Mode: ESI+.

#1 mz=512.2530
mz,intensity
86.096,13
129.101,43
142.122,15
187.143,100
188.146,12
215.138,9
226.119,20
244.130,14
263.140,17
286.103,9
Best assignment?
By mass alone: 86.096 C5H12N+. No formula scored well. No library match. Retention 184 s.

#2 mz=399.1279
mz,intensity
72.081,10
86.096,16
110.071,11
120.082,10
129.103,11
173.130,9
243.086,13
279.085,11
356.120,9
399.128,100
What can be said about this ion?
Tentative composition C17H20N4NaO6+. Retention 181 s.
Chance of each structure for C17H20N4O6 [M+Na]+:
Riboflavin, Cc1cc2nc3c(=O)[nH]c(=O)nc-3n(CC(O)C(O)C(O)CO)c2cc1C, p=0.28
something else, p=0.72
Fragment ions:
399.128: C17H20N4NaO6+ (precursor)
356.120: C16H19N3NaO5+
110.071: C5H8N3+
86.096: C5H12N+
72.081: C4H10N+

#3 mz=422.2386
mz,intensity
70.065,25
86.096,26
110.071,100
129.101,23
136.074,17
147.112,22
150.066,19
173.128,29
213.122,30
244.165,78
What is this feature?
By mass alone: 147.112 C6H15N2O2+, 86.096 C5H12N+, 70.065 C4H8N+. Possible markers: 86.096 (leucine or isoleucine immonium), 70.065 (proline immonium). No formula scored well. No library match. Retention 183 s.

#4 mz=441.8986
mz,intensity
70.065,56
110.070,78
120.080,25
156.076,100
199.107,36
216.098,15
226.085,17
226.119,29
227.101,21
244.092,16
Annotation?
By mass alone: 156.076 C6H10N3O2+, 120.080 C8H10N+, 110.070 C5H8N3+, 70.065 C4H8N+. Possible markers: 120.080 (phenylalanine immonium), 110.070 (histidine immonium), 70.065 (proline immonium). No formula scored well. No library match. Retention 174 s.

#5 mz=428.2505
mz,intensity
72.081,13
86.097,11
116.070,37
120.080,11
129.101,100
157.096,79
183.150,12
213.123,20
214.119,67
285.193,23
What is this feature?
Tentatively CC(C)C(NC(=O)CN)C(=O)NCC(=O)NC(C(=O)N1CCCC1C(=O)O)C(C)C or a related isomer (C19H33N5O6, [M+H]+). Likely class: Polypeptides. Retention 173 s.
Chance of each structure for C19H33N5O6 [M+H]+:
CC(C)C(NC(=O)CN)C(=O)NCC(=O)NC(C(=O)N1CCCC1C(=O)O)C(C)C, p=0.59
something else, p=0.41
Fragment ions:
214.119: C9H16N3O3+
213.123: C10H17N2O3+
183.150: C10H19N2O+
157.096: C7H13N2O2+
129.101: C6H13N2O+
120.080: C8H10N+
116.070: C5H10NO2+
86.097: C5H12N+
72.081: C4H10N+

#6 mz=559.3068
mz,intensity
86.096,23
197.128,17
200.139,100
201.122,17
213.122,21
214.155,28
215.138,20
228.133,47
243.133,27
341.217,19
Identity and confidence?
Likely formula C24H42N6O9 ([M+H]+, ion C24H43N6O9+). Retention 194 s.
Fragment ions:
228.133: C10H18N3O3+
215.138: C10H19N2O3+
214.155: C10H20N3O2+
213.122: C10H17N2O3+
201.122: C9H17N2O3+
200.139: C9H18N3O2+
197.128: C10H17N2O2+
86.096: C5H12N+

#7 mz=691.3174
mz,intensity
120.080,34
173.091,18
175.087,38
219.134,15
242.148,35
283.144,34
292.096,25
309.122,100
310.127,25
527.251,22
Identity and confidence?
Tentative composition C33H47N4O12+. A better scan would help confirm this. Retention 197 s.
Fragment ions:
309.122: C18H17N2O3+
292.096: C18H14NO3+
283.144: C17H19N2O2+
242.148: C11H20N3O3+
219.134: C9H19N2O4+
175.087: C10H11N2O+
173.091: C7H13N2O3+
120.080: C8H10N+

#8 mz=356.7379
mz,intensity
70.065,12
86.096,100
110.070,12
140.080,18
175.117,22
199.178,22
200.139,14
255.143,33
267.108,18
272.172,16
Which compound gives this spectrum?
By mass alone: 110.070 C5H8N3+, 86.096 C5H12N+, 70.065 C4H8N+. Possible markers: 86.096 (leucine or isoleucine immonium). No formula scored well. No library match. Retention 190 s.

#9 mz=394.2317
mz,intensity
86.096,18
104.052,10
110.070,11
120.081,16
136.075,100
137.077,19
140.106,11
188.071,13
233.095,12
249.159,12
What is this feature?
Likely formula C20H31N3O5 ([M+H]+, ion C20H32N3O5+). Retention 189 s.
Chance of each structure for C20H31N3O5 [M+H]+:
Leu-Tyr-Val, CC(C)CC(N)C(=O)NC(Cc1ccc(O)cc1)C(=O)NC(C(=O)O)C(C)C, p=0.06
Tyr-Ile-Val, CCC(C)C(NC(=O)C(N)Cc1ccc(O)cc1)C(=O)NC(C(=O)O)C(C)C, p=0.04
something else, p=0.90
Fragment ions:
249.159: C14H21N2O2+
233.095: C17H13O+
188.071: C11H10NO2+
140.106: C8H14NO+
136.075: C8H10NO+
120.081: C8H10N+
110.070: C5H8N3+
86.096: C5H12N+

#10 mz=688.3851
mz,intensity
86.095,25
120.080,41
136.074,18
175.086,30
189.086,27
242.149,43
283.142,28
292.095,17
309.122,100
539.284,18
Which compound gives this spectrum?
Tentative composition C30H54N7O11+. Retention 197 s.
Fragment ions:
309.122: C18H17N2O3+
292.095: C18H14NO3+
242.149: C11H20N3O3+
189.086: C7H13N2O4+
175.086: C10H11N2O+
136.074: C8H10NO+
120.080: C8H10N+

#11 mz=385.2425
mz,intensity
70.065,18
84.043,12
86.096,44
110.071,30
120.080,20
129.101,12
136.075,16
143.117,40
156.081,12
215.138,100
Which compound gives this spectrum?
Likely formula C18H32N4O5 ([M+H]+, ion C18H33N4O5+). Likely class: Polypeptides. A better scan would help confirm this. Retention 194 s.
Fragment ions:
215.138: C10H19N2O3+
156.081: C11H10N+
143.117: C7H15N2O+
136.075: C8H10NO+
129.101: C6H13N2O+
120.080: C8H10N+
110.071: C5H8N3+
86.096: C5H12N+
70.065: C4H8N+

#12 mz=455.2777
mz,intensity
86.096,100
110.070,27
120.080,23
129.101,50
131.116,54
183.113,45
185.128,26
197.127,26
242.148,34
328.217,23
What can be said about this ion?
By mass alone: 120.080 C8H10N+, 110.070 C5H8N3+, 86.096 C5H12N+. Possible markers: 120.080 (phenylalanine immonium), 110.070 (histidine immonium), 86.096 (leucine or isoleucine immonium). No formula scored well. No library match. Retention 191 s.

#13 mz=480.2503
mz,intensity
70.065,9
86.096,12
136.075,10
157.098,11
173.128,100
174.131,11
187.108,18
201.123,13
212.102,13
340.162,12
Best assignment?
By mass alone: 86.096 C5H12N+, 70.065 C4H8N+. No formula scored well. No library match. Retention 182 s.

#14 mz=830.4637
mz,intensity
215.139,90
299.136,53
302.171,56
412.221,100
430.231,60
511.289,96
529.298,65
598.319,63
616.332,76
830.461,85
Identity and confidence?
No formula scored well. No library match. Retention 187 s.

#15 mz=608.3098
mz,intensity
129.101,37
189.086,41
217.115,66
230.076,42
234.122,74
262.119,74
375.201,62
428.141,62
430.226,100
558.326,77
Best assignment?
No formula scored well. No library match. Retention 192 s.

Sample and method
Sample origin: Acinonyx jubatus
Mass spectrometer: maXis
Study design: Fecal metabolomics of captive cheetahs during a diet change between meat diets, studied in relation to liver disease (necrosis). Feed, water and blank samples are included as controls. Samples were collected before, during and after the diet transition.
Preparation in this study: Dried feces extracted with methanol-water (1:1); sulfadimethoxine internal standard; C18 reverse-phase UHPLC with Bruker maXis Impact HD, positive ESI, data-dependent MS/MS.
Method: C18 positive ESI maXis
Health: unhealthy
Material: feces
Time: Day 18
Study: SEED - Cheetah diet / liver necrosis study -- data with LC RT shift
